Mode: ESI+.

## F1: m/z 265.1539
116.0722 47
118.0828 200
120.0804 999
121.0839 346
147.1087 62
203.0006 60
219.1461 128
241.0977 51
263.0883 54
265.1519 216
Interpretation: Ion C14H21N2O3+, likely [M+H]+ of C14H20N2O3; structure open. A better scan would help confirm this. Retention time: 91 s.
Peak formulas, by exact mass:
120.0804 = C8H10N+ (loss of C6H11NO3)
265.1519 = C14H21N2O3+ (precursor)
Ranked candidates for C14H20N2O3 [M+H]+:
16% 2-(butylcarbamoylamino)-3-phenylpropanoic acid, CCCCNC(=O)NC(Cc1ccccc1)C(=O)O
10% Phenylalanylvaline, CC(C)C(NC(=O)C(N)Cc1ccccc1)C(=O)O
3% Phenamide, CC(C)(N)CC(=O)NC(Cc1ccccc1)C(=O)O
71% none of these

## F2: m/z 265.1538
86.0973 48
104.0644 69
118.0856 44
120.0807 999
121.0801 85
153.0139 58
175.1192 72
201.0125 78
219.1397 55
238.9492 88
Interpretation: Ion C14H21N2O3+, likely [M+H]+ of C14H20N2O3; structure open. A better scan would help confirm this. Retention time: 92 s.
Peak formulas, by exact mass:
118.0856 = C5H12NO2+ (loss of C9H9NO)
120.0807 = C8H10N+ (loss of C6H11NO3)
Ranked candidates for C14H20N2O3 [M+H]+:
16% 2-(butylcarbamoylamino)-3-phenylpropanoic acid, CCCCNC(=O)NC(Cc1ccccc1)C(=O)O
10% Phenylalanylvaline, CC(C)C(NC(=O)C(N)Cc1ccccc1)C(=O)O
3% Phenamide, CC(C)(N)CC(=O)NC(Cc1ccccc1)C(=O)O
71% none of these

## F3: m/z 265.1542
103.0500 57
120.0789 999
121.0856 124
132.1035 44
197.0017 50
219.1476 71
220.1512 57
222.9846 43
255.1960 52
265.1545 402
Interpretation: Ion formula C14H21N2O3+; adduct and structure open. A better scan would help confirm this. Retention time: 92 s.

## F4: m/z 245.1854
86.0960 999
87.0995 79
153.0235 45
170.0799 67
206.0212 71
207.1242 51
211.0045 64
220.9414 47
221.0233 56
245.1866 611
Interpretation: Tentatively Leucylleucine, CC(C)CC(N)C(=O)NC(CC(C)C)C(=O)O or a related isomer (C12H24N2O3, [M+H]+). Class: Carboxylic acids and derivatives. A better scan would help confirm this. Retention time: 100 s.
Peak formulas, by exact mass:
86.0960 = C5H12N+ (loss of C7H13NO3)
245.1866 = C12H25N2O3+ (precursor)
Ranked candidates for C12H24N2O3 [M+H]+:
12% Leucylleucine, CC(C)CC(N)C(=O)NC(CC(C)C)C(=O)O
5% H-Leu-Ile-OH, CCC(C)C(NC(=O)C(N)CC(C)C)C(=O)O
3% H-Ile-Leu-OH, CCC(C)C(N)C(=O)NC(CC(C)C)C(=O)O
80% none of these

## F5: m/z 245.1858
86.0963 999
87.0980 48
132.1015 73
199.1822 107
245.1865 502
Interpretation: Ion C12H25N2O3+, likely [M+H]+ of C12H24N2O3; structure open. Class: Carboxylic acids and derivatives. A better scan would help confirm this. Retention time: 100 s.
Peak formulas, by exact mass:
86.0963 = C5H12N+ (loss of C7H13NO3)
132.1015 = C6H14NO2+ (loss of C6H11NO)
245.1865 = C12H25N2O3+ (precursor)
Ranked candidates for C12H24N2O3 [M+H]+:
7% Leucylleucine, CC(C)CC(N)C(=O)NC(CC(C)C)C(=O)O
4% H-Leu-Ile-OH, CCC(C)C(NC(=O)C(N)CC(C)C)C(=O)O
89% none of these

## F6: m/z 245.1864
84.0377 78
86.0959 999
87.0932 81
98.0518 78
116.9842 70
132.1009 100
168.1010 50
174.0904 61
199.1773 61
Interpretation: Ion C12H25N2O3+, likely [M+H]+ of C12H24N2O3; structure open. Class: Carboxylic acids and derivatives. A better scan would help confirm this. Retention time: 102 s.
Peak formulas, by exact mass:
86.0959 = C5H12N+ (loss of C7H13NO3)
132.1009 = C6H14NO2+ (loss of C6H11NO)
168.1010 = C9H14NO2+ (loss of C3H11NO)
Ranked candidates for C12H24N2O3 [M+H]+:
5% H-Leu-Ile-OH, CCC(C)C(NC(=O)C(N)CC(C)C)C(=O)O
5% Leucylleucine, CC(C)CC(N)C(=O)NC(CC(C)C)C(=O)O
90% none of these

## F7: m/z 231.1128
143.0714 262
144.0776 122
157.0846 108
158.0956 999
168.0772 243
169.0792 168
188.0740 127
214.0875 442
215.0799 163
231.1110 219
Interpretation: Tentatively Tetrahydroharman-3-carboxylic acid, CC1NC(C(=O)O)Cc2c1[nH]c1ccccc21 (C13H14N2O2, [M+H]+). Class: Harmala alkaloids. A better scan would help confirm this. Retention time: 108 s.
Peak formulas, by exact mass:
143.0714 = C10H9N+•
158.0956 = C11H12N+ (loss of C2H3NO2)
215.0799 = C12H11N2O2+ (loss of CH4)
231.1110 = C13H15N2O2+ (precursor)
Ranked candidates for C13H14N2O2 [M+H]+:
70% Tetrahydroharman-3-carboxylic acid, CC1NC(C(=O)O)Cc2c1[nH]c1ccccc21
30% none of these

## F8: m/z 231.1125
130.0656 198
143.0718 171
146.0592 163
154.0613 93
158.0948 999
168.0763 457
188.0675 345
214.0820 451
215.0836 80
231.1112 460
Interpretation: [M+H]+ of C13H14N2O2, probably Tetrahydroharman-3-carboxylic acid, CC1NC(C(=O)O)Cc2c1[nH]c1ccccc21. Class: Harmala alkaloids. A better scan would help confirm this. Retention time: 108 s.
Peak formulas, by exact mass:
130.0656 = C9H8N+ indolylmethyl (quinolinium)
143.0718 = C10H9N+•
146.0592 = C9H8NO+ (loss of C4H7NO)
158.0948 = C11H12N+ (loss of C2H3NO2)
231.1112 = C13H15N2O2+ (precursor)
Ranked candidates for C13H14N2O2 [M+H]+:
77% Tetrahydroharman-3-carboxylic acid, CC1NC(C(=O)O)Cc2c1[nH]c1ccccc21
23% none of these

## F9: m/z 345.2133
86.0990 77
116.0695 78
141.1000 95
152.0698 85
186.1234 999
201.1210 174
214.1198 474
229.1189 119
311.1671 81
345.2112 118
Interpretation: Best ion formula, uncertain: C15H29N4O5+. Retention time: 130 s.
Peak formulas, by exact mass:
116.0695 = C5H10NO2+
152.0698 = C8H10NO2+ (loss of C7H19N3O3)
186.1234 = C8H16N3O2+ (loss of C7H13NO3)
229.1189 = C10H17N2O4+ (loss of C5H12N2O)
345.2112 = C15H29N4O5+ (precursor)
Ranked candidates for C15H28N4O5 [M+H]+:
6% Val-Asn-Ile, CCC(C)C(NC(=O)C(CC(N)=O)NC(=O)C(N)C(C)C)C(=O)O
4% Asn-Val-Ile, CCC(C)C(NC(=O)C(NC(=O)C(N)CC(N)=O)C(C)C)C(=O)O
4% Val-Asn-Leu, CC(C)CC(NC(=O)C(CC(N)=O)NC(=O)C(N)C(C)C)C(=O)O
86% none of these

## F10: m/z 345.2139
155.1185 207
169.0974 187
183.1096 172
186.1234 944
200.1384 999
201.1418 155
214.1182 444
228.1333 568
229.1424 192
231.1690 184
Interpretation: Best ion formula, uncertain: C15H29N4O5+. Retention time: 131 s.
Peak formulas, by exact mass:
169.0974 = C8H13N2O2+ (loss of C7H16N2O3)
186.1234 = C8H16N3O2+ (loss of C7H13NO3)
200.1384 = C9H18N3O2+ (loss of C6H11NO3)
214.1182 = C9H16N3O3+ (loss of C6H13NO2)
228.1333 = C10H18N3O3+ (loss of C5H11NO2)
231.1690 = C11H23N2O3+ (loss of C4H6N2O2)
Ranked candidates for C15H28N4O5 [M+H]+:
14% Asn-Val-Leu, CC(C)CC(NC(=O)C(NC(=O)C(N)CC(N)=O)C(C)C)C(=O)O
9% Asn-Ile-Val, CCC(C)C(NC(=O)C(N)CC(N)=O)C(=O)NC(C(=O)O)C(C)C
6% Asn-Val-Ile, CCC(C)C(NC(=O)C(NC(=O)C(N)CC(N)=O)C(C)C)C(=O)O
6% Leu-Asn-Val, CC(C)CC(N)C(=O)NC(CC(N)=O)C(=O)NC(C(=O)O)C(C)C
5% Ile-Asn-Val, CCC(C)C(N)C(=O)NC(CC(N)=O)C(=O)NC(C(=O)O)C(C)C
60% none of these

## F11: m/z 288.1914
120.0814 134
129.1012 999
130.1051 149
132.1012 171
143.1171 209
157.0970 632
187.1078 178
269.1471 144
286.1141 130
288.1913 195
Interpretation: Best ion formula, uncertain: C13H26N3O4+. Retention time: 133 s.
Peak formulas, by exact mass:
120.0814 = C8H10N+ (loss of C5H16N2O4)
129.1012 = C6H13N2O+ (loss of C7H13NO3)
132.1012 = C6H14NO2+ (loss of C7H12N2O2)
143.1171 = C7H15N2O+ (loss of C6H11NO3)
157.0970 = C7H13N2O2+ (loss of C6H13NO2)
187.1078 = C8H15N2O3+ (loss of C5H11NO)
288.1913 = C13H26N3O4+ (precursor)
Ranked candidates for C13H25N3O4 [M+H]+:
14% Gly-Val-Leu, CC(C)CC(NC(=O)C(NC(=O)CN)C(C)C)C(=O)O
4% Gly-Val-Ile, CCC(C)C(NC(=O)C(NC(=O)CN)C(C)C)C(=O)O
82% none of these

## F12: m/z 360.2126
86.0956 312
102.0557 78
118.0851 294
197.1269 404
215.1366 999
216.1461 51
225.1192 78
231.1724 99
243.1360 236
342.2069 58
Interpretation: Ion C16H30N3O6+, likely [M+H]+ of C16H29N3O6; structure open. Retention time: 134 s.
Peak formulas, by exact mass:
86.0956 = C5H12N+
118.0851 = C5H12NO2+
197.1269 = C10H17N2O2+ (loss of C6H13NO4)
243.1360 = C14H17N3O+•
Ranked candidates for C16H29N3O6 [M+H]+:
7% Glu-Ile-Val, CCC(C)C(NC(=O)C(N)CCC(=O)O)C(=O)NC(C(=O)O)C(C)C
7% Glu-Leu-Val, CC(C)CC(NC(=O)C(N)CCC(=O)O)C(=O)NC(C(=O)O)C(C)C
86% none of these

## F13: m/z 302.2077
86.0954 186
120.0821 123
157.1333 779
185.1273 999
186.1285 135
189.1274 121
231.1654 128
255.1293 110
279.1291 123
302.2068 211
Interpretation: Ion C14H28N3O4+, likely [M+H]+ of C14H27N3O4; structure open. A better scan would help confirm this. Retention time: 136 s.
Peak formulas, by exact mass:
86.0954 = C5H12N+
157.1333 = C8H17N2O+ (loss of C6H11NO3)
185.1273 = C9H17N2O2+ (loss of C5H11NO2)
189.1274 = C13H17O+ (loss of CH11N3O3)
302.2068 = C14H28N3O4+ (precursor)
Ranked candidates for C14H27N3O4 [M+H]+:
26% Ala-Ile-Val, CCC(C)C(NC(=O)C(C)N)C(=O)NC(C(=O)O)C(C)C
10% Ile-Ala-Val, CCC(C)C(N)C(=O)NC(C)C(=O)NC(C(=O)O)C(C)C
7% Ala-Leu-Val, CC(C)CC(NC(=O)C(C)N)C(=O)NC(C(=O)O)C(C)C
57% none of these

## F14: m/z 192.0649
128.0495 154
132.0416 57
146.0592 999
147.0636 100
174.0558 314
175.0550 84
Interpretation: Tentatively (2-oxo-2,3-dihydro-1H-indol-3-yl)acetic acid, O=C(O)CC1C(O)=Nc2ccccc21 (C10H9NO3, [M+H]+). A better scan would help confirm this. Retention time: 138 s.
Peak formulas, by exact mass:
128.0495 = C9H6N+ (loss of CH2O2 + H2O)
146.0592 = C9H8NO+ (loss of CH2O2)
Ranked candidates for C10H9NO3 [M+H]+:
56% (2-oxo-2,3-dihydro-1H-indol-3-yl)acetic acid, O=C(O)CC1C(O)=Nc2ccccc21
4% 5-hydroxyindole-3-acetic acid, O=C(O)Cc1c[nH]c2ccc(O)cc12
40% none of these

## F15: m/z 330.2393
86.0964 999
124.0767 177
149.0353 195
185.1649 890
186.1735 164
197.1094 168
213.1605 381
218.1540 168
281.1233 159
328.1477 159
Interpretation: Best ion formula, uncertain: C16H32N3O4+. Retention time: 143 s.

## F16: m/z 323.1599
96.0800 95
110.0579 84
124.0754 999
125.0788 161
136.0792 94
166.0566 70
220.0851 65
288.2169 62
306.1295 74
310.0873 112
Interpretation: Ion C16H23N2O5+, likely [M+H]+ of C16H22N2O5; structure open. A better scan would help confirm this. Retention time: 145 s.
Peak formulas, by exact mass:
96.0800 = C6H10N+
124.0754 = C7H10NO+ (loss of C9H13NO4)

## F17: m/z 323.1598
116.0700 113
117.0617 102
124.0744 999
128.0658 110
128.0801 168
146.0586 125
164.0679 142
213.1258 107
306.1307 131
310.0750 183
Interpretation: Best ion formula, uncertain: C16H23N2O5+. Retention time: 146 s.
Peak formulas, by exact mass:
116.0700 = C5H10NO2+
124.0744 = C7H10NO+ (loss of C9H13NO4)
146.0586 = C9H8NO+ (loss of C7H15NO4)
213.1258 = C15H17O+ (loss of CH6N2O4)
306.1307 = C16H20NO5+ (loss of NH3)

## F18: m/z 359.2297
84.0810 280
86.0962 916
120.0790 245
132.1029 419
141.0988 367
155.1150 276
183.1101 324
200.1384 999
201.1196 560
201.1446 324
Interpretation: Ion formula C16H31N4O5+; adduct and structure open. A better scan would help confirm this. Retention time: 147 s.

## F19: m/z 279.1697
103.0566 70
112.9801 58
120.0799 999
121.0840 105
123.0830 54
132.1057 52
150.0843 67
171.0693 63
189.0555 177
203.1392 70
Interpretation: Tentatively Phenylalanylisoleucine, CCC(C)C(NC(=O)C(N)Cc1ccccc1)C(=O)O or a related isomer (C15H22N2O3, [M+H]+). Class: Carboxylic acids and derivatives. Retention time: 148 s.
Peak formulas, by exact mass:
120.0799 = C8H10N+ (loss of C7H13NO3)
203.1392 = C9H19N2O3+ (loss of C6H4)
Ranked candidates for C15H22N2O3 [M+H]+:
12% Phenylalanylisoleucine, CCC(C)C(NC(=O)C(N)Cc1ccccc1)C(=O)O
11% H-Phe-Leu-OH, CC(C)CC(NC(=O)C(N)Cc1ccccc1)C(=O)O
77% none of these

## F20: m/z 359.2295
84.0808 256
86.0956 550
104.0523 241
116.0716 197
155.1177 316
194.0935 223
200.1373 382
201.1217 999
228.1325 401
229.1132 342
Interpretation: Ion C16H31N4O5+, likely [M+H]+ of C16H30N4O5; structure open. Class: Polypeptides. A better scan would help confirm this. Retention time: 149 s.
Peak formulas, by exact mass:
84.0808 = C5H10N+
86.0956 = C5H12N+
155.1177 = C8H15N2O+
194.0935 = C11H14O3+•
200.1373 = C9H18N3O2+ (loss of C7H13NO3)
201.1217 = C9H17N2O3+ (loss of C7H14N2O2)
228.1325 = C10H18N3O3+ (loss of C6H13NO2)

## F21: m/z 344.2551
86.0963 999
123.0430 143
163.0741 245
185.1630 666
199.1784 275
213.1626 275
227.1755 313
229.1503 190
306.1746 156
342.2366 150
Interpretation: Best ion formula, uncertain: C17H34N3O4+. Retention time: 151 s.
Peak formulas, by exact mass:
86.0963 = C5H12N+
123.0430 = C7H7O2+
163.0741 = C10H11O2+ (loss of C7H23N3O2)
185.1630 = C10H21N2O+ (loss of C7H13NO3)
199.1784 = C11H23N2O+ (loss of C6H11NO3)
213.1626 = C16H21+ (loss of CH13N3O4)
227.1755 = C12H23N2O2+ (loss of C5H11NO2)
Ranked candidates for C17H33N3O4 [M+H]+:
19% Ile-Ile-Val, CCC(C)C(N)C(=O)NC(C(=O)NC(C(=O)O)C(C)C)C(C)CC
6% Leu-Val-Ile, CCC(C)C(NC(=O)C(NC(=O)C(N)CC(C)C)C(C)C)C(=O)O
4% Val-Ile-Leu, CCC(C)C(NC(=O)C(N)C(C)C)C(=O)NC(CC(C)C)C(=O)O
4% Leu-Ile-Val, CCC(C)C(NC(=O)C(N)CC(C)C)C(=O)NC(C(=O)O)C(C)C
4% Leu-Val-Leu, CC(C)CC(N)C(=O)NC(C(=O)NC(CC(C)C)C(=O)O)C(C)C
63% none of these

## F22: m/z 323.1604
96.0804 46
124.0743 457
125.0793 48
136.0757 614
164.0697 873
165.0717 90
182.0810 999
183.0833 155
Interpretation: Best ion formula, uncertain: C16H23N2O5+. Retention time: 151 s.
Peak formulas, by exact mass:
96.0804 = C6H10N+
124.0743 = C7H10NO+ (loss of C9H13NO4)
136.0757 = C8H10NO+ (loss of C8H13NO4)
164.0697 = C9H10NO2+ (loss of C7H13NO3)
182.0810 = C9H12NO3+ (loss of C7H11NO2)

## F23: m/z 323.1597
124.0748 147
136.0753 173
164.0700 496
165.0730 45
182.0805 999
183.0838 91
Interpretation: Best ion formula, uncertain: C16H23N2O5+. Retention time: 151 s.
Peak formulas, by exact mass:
124.0748 = C7H10NO+ (loss of C9H13NO4)
136.0753 = C8H10NO+ (loss of C8H13NO4)
164.0700 = C9H10NO2+ (loss of C7H13NO3)
182.0805 = C9H12NO3+ (loss of C7H11NO2)

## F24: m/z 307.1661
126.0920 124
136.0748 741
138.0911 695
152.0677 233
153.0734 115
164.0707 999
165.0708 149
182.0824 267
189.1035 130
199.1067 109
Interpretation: Best ion formula, uncertain: C16H23N2O4+. A better scan would help confirm this. Retention time: 155 s.
Peak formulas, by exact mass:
136.0748 = C8H10NO+ (loss of C8H13NO3)
138.0911 = C8H12NO+ (loss of C8H11NO3)
164.0707 = C9H10NO2+ (loss of C7H13NO2)
199.1067 = C9H15N2O3+ (loss of C7H8O)

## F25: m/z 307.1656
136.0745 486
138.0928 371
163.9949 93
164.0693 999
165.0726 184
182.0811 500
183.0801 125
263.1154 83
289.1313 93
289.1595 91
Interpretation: Best ion formula, uncertain: C16H23N2O4+. Retention time: 156 s.
Peak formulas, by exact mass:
136.0745 = C8H10NO+ (loss of C8H13NO3)
164.0693 = C9H10NO2+ (loss of C7H13NO2)
182.0811 = C9H12NO3+ (loss of C7H11NO)
183.0801 = C13H11O+ (loss of C3H12N2O3)

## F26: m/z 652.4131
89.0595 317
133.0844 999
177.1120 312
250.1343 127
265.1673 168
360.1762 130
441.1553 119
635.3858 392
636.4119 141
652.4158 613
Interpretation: Neutral losses: NH3 to 635.3858. Low-mass fragments fit 89.0595 C4H9O2+. Often a marker: 89.0595 (polyethylene glycol unit); isomers are possible. Formula: undetermined. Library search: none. Retention time: 157 s.

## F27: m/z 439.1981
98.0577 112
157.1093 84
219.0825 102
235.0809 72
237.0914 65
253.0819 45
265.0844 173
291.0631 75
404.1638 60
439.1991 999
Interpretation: Best ion formula, uncertain: C23H27N4O5+. Retention time: 158 s.
Peak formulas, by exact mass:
235.0809 = C10H11N4O3+
237.0914 = C16H13O2+
253.0819 = C11H13N2O5+ (loss of C12H14N2)
265.0844 = C17H13O3+ (loss of C6H14N4O2)
291.0631 = C18H11O4+ (loss of C5H16N4O)
439.1991 = C23H27N4O5+ (precursor)

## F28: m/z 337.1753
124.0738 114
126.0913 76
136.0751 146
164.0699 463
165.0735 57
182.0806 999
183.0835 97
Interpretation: Ion C17H25N2O5+, likely [M+H]+ of C17H24N2O5; structure open. A better scan would help confirm this. Retention time: 158 s.
Peak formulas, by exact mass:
126.0913 = C7H12NO+
136.0751 = C8H10NO+
164.0699 = C9H10NO2+ (loss of C8H15NO3)
182.0806 = C9H12NO3+ (loss of C8H13NO2)

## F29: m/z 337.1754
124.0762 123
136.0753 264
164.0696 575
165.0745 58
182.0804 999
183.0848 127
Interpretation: Ion C17H25N2O5+, likely [M+H]+ of C17H24N2O5; structure open. A better scan would help confirm this. Retention time: 159 s.
Peak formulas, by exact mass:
124.0762 = C7H10NO+
136.0753 = C8H10NO+
164.0696 = C9H10NO2+ (loss of C8H15NO3)
182.0804 = C9H12NO3+ (loss of C8H13NO2)

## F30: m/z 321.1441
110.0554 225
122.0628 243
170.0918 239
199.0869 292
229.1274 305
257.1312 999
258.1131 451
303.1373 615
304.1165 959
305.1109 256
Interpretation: Best ion formula, uncertain: C16H21N2O5+. A better scan would help confirm this. Retention time: 162 s.
